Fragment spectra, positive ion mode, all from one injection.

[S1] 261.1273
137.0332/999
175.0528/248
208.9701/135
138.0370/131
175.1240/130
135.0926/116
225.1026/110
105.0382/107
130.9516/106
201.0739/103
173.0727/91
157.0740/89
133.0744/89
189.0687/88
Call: No annotation. tR 3.6 min.

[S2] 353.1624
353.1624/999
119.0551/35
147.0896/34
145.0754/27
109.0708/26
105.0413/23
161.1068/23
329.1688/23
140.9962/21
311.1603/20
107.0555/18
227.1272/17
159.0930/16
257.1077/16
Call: Low-mass fragments fit 161.1068 C10H13N2+. tR 4.5 min.

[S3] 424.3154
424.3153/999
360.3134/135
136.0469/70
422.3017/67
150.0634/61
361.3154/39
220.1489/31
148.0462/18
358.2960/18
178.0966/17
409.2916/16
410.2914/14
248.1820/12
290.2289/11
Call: No annotation. tR 7.5 min.

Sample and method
Species: Sarcophyton glaucum
Instrument: maXis
Preparation in this study: Dried coral extracted with dichloromethane-methanol (1:1); internal standard added; reverse-phase C18 LC, ESI positive, maXis QTOF.
Study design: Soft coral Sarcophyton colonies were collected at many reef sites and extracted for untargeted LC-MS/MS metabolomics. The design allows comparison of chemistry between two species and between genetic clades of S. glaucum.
Sample: material: soft coral tissue, dried; method: C18 reverse phase, ESI positive, maXis; latitude and longitude as deposited: 7.27 N, 134.53 E; extract: dichloromethane-methanol (1:1); genotype: clade F
Dataset: Sarcophyton coral samples from Palau
Accession: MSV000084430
